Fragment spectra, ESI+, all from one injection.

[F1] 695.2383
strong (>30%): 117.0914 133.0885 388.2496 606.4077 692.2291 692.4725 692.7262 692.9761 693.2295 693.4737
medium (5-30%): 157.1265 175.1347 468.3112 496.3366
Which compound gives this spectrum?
Unknown. Elutes at 639 s.

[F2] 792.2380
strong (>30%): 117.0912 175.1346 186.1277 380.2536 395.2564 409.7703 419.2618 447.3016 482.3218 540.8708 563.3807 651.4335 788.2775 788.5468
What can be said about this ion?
No annotation. Elutes at 637 s.

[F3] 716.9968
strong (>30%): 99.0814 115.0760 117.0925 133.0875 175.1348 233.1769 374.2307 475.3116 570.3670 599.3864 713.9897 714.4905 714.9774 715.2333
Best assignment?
Small ions: 133.0875 C6H13O3+, 117.0925 C6H13O2+, 99.0814 C6H11O+. Elutes at 626 s.

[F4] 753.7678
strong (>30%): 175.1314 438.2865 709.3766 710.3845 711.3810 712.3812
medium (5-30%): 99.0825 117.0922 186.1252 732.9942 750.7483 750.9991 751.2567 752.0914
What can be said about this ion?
Small ions: 117.0922 C6H13O2+. Elutes at 659 s.

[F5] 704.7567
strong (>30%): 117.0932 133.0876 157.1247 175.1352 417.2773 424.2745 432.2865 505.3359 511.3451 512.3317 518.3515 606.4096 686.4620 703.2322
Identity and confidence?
Tentative composition C16H5BrCl2KO20+. Some main peaks are unassigned, so the spectrum may be mixed. Elutes at 643 s.

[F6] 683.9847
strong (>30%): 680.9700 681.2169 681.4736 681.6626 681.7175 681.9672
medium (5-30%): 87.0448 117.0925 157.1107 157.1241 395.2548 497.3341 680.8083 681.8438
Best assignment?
Small ions: 157.1241 C9H17O2+, 117.0925 C6H13O2+, 87.0448 C4H7O2+. Elutes at 645 s.

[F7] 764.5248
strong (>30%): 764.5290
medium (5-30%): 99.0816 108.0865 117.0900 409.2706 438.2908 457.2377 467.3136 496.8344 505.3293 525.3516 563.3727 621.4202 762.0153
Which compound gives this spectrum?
Tentative composition C43H75NO8P+. Likely class: Glycerophospholipids. This scan alone may not settle the call. Elutes at 649 s.

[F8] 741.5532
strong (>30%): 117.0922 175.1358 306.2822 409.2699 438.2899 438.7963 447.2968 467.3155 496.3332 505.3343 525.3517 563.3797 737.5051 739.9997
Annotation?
Small ions: 117.0922 C6H13O2+. Elutes at 623 s.

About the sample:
Mass spectrometer: maXis
Study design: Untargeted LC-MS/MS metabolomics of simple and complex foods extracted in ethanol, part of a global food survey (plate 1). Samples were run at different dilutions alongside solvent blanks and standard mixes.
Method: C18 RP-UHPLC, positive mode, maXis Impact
Run type: blank
Title: FOOD Project - Plate 1
